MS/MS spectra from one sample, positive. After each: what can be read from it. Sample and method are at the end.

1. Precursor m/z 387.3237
# large (30-100%)
115.087 [C5H11N2O+] 116.071 [C5H10NO2+]
# medium (5-30%)
70.067 [C4H8N+] 352.289 [C21H38NO3+ (loss of H2O + NH3)] 370.299 [C21H40NO4+ (loss of NH3)] 133.098 [C5H13N2O2+] 141.066 [C6H9N2O2+] 369.310 [C21H41N2O3+ (loss of H2O)] 387.325 [C21H43N2O4+ (precursor)] 159.120 351.309 97.078 [C5H9N2+] 158.079
# small (0-5%)
112.076 [C6H10NO+] 135.117 [C10H15+] 353.289 173.134 [C13H17+] 113.069 119.087 [C9H11+] 107.085 110.075
Interpretation: [M+H]+ of C21H42N2O4; a weak lead is 3-hydroxyhexadecanoyl ornithine, CCCCCCCCCCCCCC(O)CC(=O)NC(CCCN)C(=O)O or something close to it. Elutes at 5.8 min.
Ranked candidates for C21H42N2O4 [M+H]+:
3-hydroxyhexadecanoyl ornithine, CCCCCCCCCCCCCC(O)CC(=O)NC(CCCN)C(=O)O 28%
other 72%

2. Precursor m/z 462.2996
# large (30-100%)
290.286 [C20H36N+] 308.295 [C20H38NO+] 291.289
# medium (5-30%)
462.300 [C23H45NO6P+ (precursor)] 388.264 [C20H39NO4P+ (loss of C3H6O2)] 309.300 121.104 445.293 98.985 [H4O4P+] 389.267 444.287 [C23H43NO5P+ (loss of H2O)]
# small (0-5%)
155.013 292.292 151.073 95.088 180.176 135.116 109.102 247.239 133.103
Interpretation: Likely the lipid LPE O-18:3 (C23H44NO6P, [M+H]+). Elutes at 6.4 min.

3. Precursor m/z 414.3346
# large (30-100%)
130.086 [C6H12NO2+] 129.103 [C6H13N2O+] 414.335 [C22H44N3O4+ (precursor)] 147.114 [C6H15N2O2+] 84.081 [C5H10N+] 204.136
# medium (5-30%)
211.205 187.110 [C8H15N2O3+] 186.127 [C13H16N+] 357.312 [C20H41N2O3+ (loss of C2H3NO)] 131.090 95.085 [C7H11+] 294.280 [C19H36NO+] 123.117 [C9H15+] 148.114 [C10H14N+] 205.136 [C12H17N2O+] 86.100
# small (0-5%)
139.090
Interpretation: Ion C22H44N3O4+, likely [M+H]+ of C22H43N3O4; structure open. Elutes at 5.6 min.
Ranked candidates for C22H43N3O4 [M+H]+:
CCCCCCCCCCCCCC(=O)NCCCCC(NC(=O)CN)C(=O)O (in silico) 8%
CCCCCCCCCCCCCC(=O)NCC(=O)NC(CCCCN)C(=O)O (in silico) 7%
other 85%

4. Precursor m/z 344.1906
# large (30-100%)
239.147 [C14H23OS+] 222.186 [C14H24NO+]
# medium (5-30%)
223.170 [C14H23O2+] 344.188 [C17H30NO4S+ (precursor)] 155.145 [C10H19O+] 240.149 240.196 [C14H26NO2+] 139.022 [C7H7OS+] 284.158 133.101 [C10H13+] 280.176 [C16H26NOS+ (loss of CH2O2 + H2O)] 308.168 [C17H26NO2S+ (loss of 2 H2O)] 95.086 [C7H11+] 97.011 [C5H5S+]
# small (0-5%)
110.063
Interpretation: Best ion formula, uncertain: C17H30NO4S+. Elutes at 5.1 min.

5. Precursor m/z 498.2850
# large (30-100%)
313.275 [C19H37O3+]
# medium (5-30%)
184.074 [C5H15NO4P+] 314.279 155.011 [C3H8O5P+] 326.271 [C19H36NO3+] 173.021 [C3H10O6P+] 98.985 [H4O4P+] 88.040 [C3H6NO2+]
# small (0-5%)
239.237 [C16H31O+] 327.273 315.278 257.249 106.051 393.241 280.263
Interpretation: Tentatively the lipid LPS 16:0 (C22H44NO9P, [M+H]+). Elutes at 6.4 min.

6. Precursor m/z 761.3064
# large (30-100%)
299.140 [C17H19N2O3+] 475.174
# medium (5-30%)
300.144 476.177
# small (0-5%)
301.148
Interpretation: [M+H]+ of C39H44N4O12; a weak lead is Bilirubin glucuronide, C=CC1=C(C)C(=Cc2[nH]c(Cc3[nH]c(C=C4NC(=O)C(C)=C4C=C)c(C)c3CCC(=O)O)c(CCC(=O)OC3OC(C(=O)O)C(O)C(O)C3O)c2C)NC1=O or something close to it. Elutes at 5.6 min.
Ranked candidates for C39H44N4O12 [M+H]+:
Bilirubin glucuronide, C=CC1=C(C)C(=Cc2[nH]c(Cc3[nH]c(C=C4NC(=O)C(C)=C4C=C)c(C)c3CCC(=O)O)c(CCC(=O)OC3OC(C(=O)O)C(O)C(O)C3O)c2C)NC1=O 23%
mono(glucosyluronic acid)bilirubin, C=CC1=C(C)C(=Cc2[nH]c(Cc3[nH]c(C=C4NC(=O)C(C)=C4C=C)c(C)c3CCC(=O)OC3OC(C(=O)O)C(O)C(O)C3O)c(CCC(=O)O)c2C)NC1=O 21%
C=CC1=C(C)C(=Cc2[nH]c(Cc3[nH]c(C=C4NC(=O)C(C)=C4C=C)c(C)c3CCC(=O)O)c(CCC(=O)OC3C(O)C(O)OC(C(=O)O)C3O)c2C)NC1=O 3%
C=CC1=C(C)C(=Cc2[nH]c(Cc3[nH]c(C=C4NC(=O)C(C)=C4C=C)c(C)c3CCC(=O)O)c(CCC(=O)OC3C(O)OC(C(=O)O)C(O)C3O)c2C)NC1=O 3%
other 50%

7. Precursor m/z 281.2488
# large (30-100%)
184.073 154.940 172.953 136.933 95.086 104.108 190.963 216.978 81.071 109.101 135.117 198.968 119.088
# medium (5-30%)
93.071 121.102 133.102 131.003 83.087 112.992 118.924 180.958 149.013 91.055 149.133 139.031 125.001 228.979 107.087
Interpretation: Small ions: 149.133 C11H17+, 121.102 C9H13+, 107.087 C8H11+, 93.071 C7H9+, 83.087 C6H11+, 81.071 C6H9+. No formula scored well. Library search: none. Elutes at 6.7 min.

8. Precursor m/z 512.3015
# large (30-100%)
327.291 [C20H39O3+] 184.074 [C5H15NO4P+]
# medium (5-30%)
328.295 339.292 [C21H39O3+] 340.285 [C20H38NO3+] 98.985 [H4O4P+] 155.010 [C3H8O5P+] 173.022 [C3H10O6P+] 125.000 [C2H6O4P+]
# small (0-5%)
341.289 407.261 140.067 123.118 109.105 185.076
Interpretation: Tentatively the lipid LPS 17:0 (C23H46NO9P, [M+H]+). Elutes at 6.7 min.

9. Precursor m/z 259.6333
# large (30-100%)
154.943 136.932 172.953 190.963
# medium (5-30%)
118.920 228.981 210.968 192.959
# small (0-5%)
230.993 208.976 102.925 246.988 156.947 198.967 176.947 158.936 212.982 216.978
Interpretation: Reads as inorganic or metal-containing ion. Elutes at 6.6 min.

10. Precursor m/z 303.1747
# large (30-100%)
200.149 [C11H22NS+] 142.158
# medium (5-30%)
154.157 116.017 [C4H6NOS+] 116.053 [C5H10NS+] 166.159 [C11H20N+] 303.176 [C14H27N2O3S+ (precursor)] 183.120 [C11H19S+] 201.151 101.042 [C5H9S+] 140.144 [C9H18N+] 162.023 [C5H8NO3S+]
# small (0-5%)
87.027 [C4H7S+] 99.026 [C5H7S+] 112.040 [C5H6NO2+] 130.051 [C5H8NO3+] 202.143 [C10H20NO3+] 107.088 113.039 123.116 286.152 82.066
Interpretation: [M+H]+ of C14H26N2O3S; probably 2-[(2-octyl-1,3-thiazolidine-4-carbonyl)amino]acetic acid, CCCCCCCCC1NC(C(=O)NCC(=O)O)CS1 or a near isomer. Elutes at 5.1 min.
Ranked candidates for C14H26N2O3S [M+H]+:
2-[(2-octyl-1,3-thiazolidine-4-carbonyl)amino]acetic acid, CCCCCCCCC1NC(C(=O)NCC(=O)O)CS1 71%
other 29%

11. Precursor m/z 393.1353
# large (30-100%)
179.034 [C9H7O4+] 287.092 [C16H15O5+]
# medium (5-30%)
299.094 [C17H15O5+ (loss of C6H6O)] 197.045 [C9H9O5+] 167.035 [C8H7O4+] 107.050 [C7H7O+] 288.103 180.034 147.048
# small (0-5%)
347.183 149.017 168.039
Interpretation: [M+H]+ of C23H20O6; a weak lead is methylphelligrin A, COc1cc2c(c(O)c1Cc1ccccc1O)C(=O)CC(c1ccc(O)cc1)O2 or something close to it. Class: Diarylheptanoids. Elutes at 5.8 min.
Ranked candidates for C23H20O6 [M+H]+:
COc1cc(O)c(Cc2ccccc2O)c(O)c1C(=O)C=Cc1ccc(O)cc1 17%
methylphelligrin A, COc1cc2c(c(O)c1Cc1ccccc1O)C(=O)CC(c1ccc(O)cc1)O2 14%
Methylphelligrin B, COc1cc(O)c2c(c1Cc1ccccc1O)OC(c1ccc(O)cc1)CC2=O 11%
COc1cc(O)c(Cc2ccccc2O)c2c1C(=O)CC(c1ccc(O)cc1)O2 (in silico) 10%
other 48%

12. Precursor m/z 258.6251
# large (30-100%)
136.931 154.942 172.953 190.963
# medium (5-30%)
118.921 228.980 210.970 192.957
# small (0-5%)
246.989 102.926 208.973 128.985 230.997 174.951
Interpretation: Reads as inorganic or metal-containing ion. Elutes at 6.3 min.

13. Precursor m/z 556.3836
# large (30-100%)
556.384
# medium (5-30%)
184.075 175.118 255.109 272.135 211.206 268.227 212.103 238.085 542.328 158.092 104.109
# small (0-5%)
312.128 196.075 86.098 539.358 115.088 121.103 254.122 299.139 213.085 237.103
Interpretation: Neutral losses: NH3 to 539.358. Small ions: 115.088 C5H11N2O+, 86.098 C5H12N+. No formula scored well. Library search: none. Elutes at 5.5 min.

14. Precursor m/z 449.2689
# large (30-100%)
169.027 [C4H10O5P+] 337.277 [C21H37O3+] 113.000 [CH6O4P+]
# medium (5-30%)
338.280 95.087 [C7H11+] 81.071 [C6H9+] 263.237 [C18H31O+] 109.101 [C8H13+] 119.084 121.102 [C9H13+] 123.117 [C9H15+] 107.087 [C8H11+] 133.101 [C10H13+] 187.038
# small (0-5%)
341.180 67.055 [C5H7+] 93.071 [C7H9+] 147.115 170.029 131.011 163.151 175.145 172.111 339.279
Interpretation: [M+H]+ of C22H41O7P; a weak lead is CCCCCC=CCC=CCCCCCCCC(=O)OCC(O)COP(=O)(O)OC or something close to it. Class: Glycerophospholipids. Elutes at 6.8 min.
Ranked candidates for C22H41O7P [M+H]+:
CCCCCC=CCC=CCCCCCCCC(=O)OCC(O)COP(=O)(O)OC 57%
CCCCCC=CCC=CCCCCCCCC(=O)OC(CO)COP(=O)(O)OC (in silico) 4%
other 39%

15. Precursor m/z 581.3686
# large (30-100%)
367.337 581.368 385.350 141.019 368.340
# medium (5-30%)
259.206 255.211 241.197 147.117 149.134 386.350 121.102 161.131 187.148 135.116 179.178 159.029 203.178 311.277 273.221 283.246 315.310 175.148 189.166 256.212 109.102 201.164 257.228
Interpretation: Small ions: 149.134 C11H17+, 121.102 C9H13+, 109.102 C8H13+. No formula scored well. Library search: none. Elutes at 6.8 min.

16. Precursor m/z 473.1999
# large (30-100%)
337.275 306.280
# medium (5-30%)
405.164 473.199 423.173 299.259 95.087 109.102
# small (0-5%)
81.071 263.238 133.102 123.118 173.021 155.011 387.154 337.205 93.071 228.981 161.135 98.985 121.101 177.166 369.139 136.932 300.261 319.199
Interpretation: Small ions: 109.102 C8H13+, 95.087 C7H11+. No formula scored well. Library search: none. Elutes at 6.3 min.

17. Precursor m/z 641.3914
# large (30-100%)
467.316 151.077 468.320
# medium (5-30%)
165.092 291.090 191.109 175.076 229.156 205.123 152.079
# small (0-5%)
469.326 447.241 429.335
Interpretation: Best ion formula, uncertain: C34H57O11+. A better scan would help confirm this. Much of the strong signal is not assigned to this ion. Elutes at 5.9 min.

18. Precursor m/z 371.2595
# large (30-100%)
355.264 371.260 [C24H35O3+ (precursor)] 247.169 [C16H23O2+] 159.117 [C12H15+] 147.118 [C11H15+] 145.101 [C11H13+] 261.185 [C17H25O2+] 353.250 [C24H33O2+ (loss of H2O)]
# medium (5-30%)
211.148 [C16H19+] 119.086 [C9H11+] 133.100 [C10H13+] 213.164 [C16H21+] 107.086 [C8H11+] 185.132 [C14H17+] 173.132 [C13H17+] 199.149 [C15H19+] 187.150 [C14H19+] 131.085 [C10H11+] 259.170 [C17H23O2+] 105.071 [C8H9+] 161.133 [C12H17+] 245.153 [C16H21O2+] 157.101 [C12H13+] 169.101 [C13H13+] 356.267 121.102 [C9H13+] 227.145 [C16H19O+] 229.157 [C16H21O+]
Interpretation: The ion is C24H35O3+. Elutes at 5.2 min.

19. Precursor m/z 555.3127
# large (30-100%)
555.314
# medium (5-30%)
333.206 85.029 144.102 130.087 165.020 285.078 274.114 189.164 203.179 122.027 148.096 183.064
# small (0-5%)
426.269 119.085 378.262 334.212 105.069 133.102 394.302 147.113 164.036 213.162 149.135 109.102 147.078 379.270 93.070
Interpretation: Neutral losses: C5H7NO3 to 426.269. Small ions: 148.096 C6H14NO3+, 133.102 C10H13+, 109.102 C8H13+, 85.029 C4H5O2+. No formula scored well. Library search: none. Elutes at 5.3 min.

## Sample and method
Sample origin: Mus musculus
Mass spectrometer: impact
Study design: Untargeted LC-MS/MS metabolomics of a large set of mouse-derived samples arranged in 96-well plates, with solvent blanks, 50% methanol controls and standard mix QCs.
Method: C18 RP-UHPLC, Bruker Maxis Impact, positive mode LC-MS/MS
